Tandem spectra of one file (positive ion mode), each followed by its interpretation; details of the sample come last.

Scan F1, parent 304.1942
HIGH (above 25% of base peak)	138.1290 [C9H16N+] / 234.1716 / 260.1861
MID (5-25%)	91.0539 [C7H7+] / 93.0712 [C7H9+] / 103.0566 / 121.0776 / 139.1330 / 156.1391 [C9H18NO+] / 191.1314 / 206.1431 / 246.1386 / 246.1713 / 261.1933
LOW (below 5%)	86.9565 / 95.0820 / 138.0988 / 154.1205 [C9H16NO+] / 233.1736 / 301.2151
Which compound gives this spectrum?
Tentative composition C18H26NO3+. A better scan would help confirm this. Estimated probability 0.87. Elutes at 178 s.

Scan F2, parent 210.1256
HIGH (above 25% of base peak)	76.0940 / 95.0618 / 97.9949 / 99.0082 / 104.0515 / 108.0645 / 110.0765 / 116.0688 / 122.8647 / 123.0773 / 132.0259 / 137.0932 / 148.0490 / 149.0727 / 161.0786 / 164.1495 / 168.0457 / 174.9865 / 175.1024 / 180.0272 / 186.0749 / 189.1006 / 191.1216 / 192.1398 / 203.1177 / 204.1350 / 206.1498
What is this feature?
Composition C13H17NNa+; not identified further. This ion alone may not settle the call. Much of the strong signal is not assigned to this ion. Elutes at 179 s.

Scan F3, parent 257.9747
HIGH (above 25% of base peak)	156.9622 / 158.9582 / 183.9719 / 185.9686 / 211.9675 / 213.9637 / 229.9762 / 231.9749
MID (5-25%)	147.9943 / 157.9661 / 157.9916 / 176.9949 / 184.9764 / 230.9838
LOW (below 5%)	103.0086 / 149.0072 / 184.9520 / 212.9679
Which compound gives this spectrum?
C10H6Cl2NO3+; most likely C10H5Cl2NO3 as [M+H]+. No structure assigned. Much of the strong signal is not assigned to this ion. Elutes at 216 s.

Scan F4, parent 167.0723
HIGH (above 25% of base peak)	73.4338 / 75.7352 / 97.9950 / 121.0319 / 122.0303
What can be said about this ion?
Tentative composition C9H11O3+. Possibly formed in the source. Much of the strong signal is not assigned to this ion. Elutes at 317 s.

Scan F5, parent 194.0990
HIGH (above 25% of base peak)	116.0500 [C8H6N+] / 117.0586 / 152.0633 / 165.0710 [C13H9+] / 167.0857 [C13H11+]
MID (5-25%)	91.0571 / 115.0575 / 128.0619 / 141.0685 [C11H9+] / 151.0526 [C12H7+] / 153.0671 / 166.0762 / 168.0864 / 177.0649 / 178.0759 / 179.0764 / 191.0713 / 192.0820
LOW (below 5%)	89.0387 [C7H5+] / 169.0586
Annotation?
Tentatively 2-Phenylindole, c1ccc(-c2cc3ccccc3[nH]2)cc1 (C14H11N, [M+H]+). Estimated probability 0.57. Elutes at 331 s.
Chance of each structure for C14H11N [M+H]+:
2-Phenylindole, c1ccc(-c2cc3ccccc3[nH]2)cc1, p=57%
something else, p=43%

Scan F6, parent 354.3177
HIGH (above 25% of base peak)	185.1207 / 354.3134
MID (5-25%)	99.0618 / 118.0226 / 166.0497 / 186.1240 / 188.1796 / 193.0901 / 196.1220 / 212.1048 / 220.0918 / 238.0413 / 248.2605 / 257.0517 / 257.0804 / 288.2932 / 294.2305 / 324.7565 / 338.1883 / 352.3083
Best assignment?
Tentative composition C23H41NNa+. This ion alone may not settle the call. Elutes at 469 s.

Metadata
Instrument: maXis
Sample: extract: methanol; dose: 10 µM; run type: standard
Title: NIH Pharmacologically Active Library
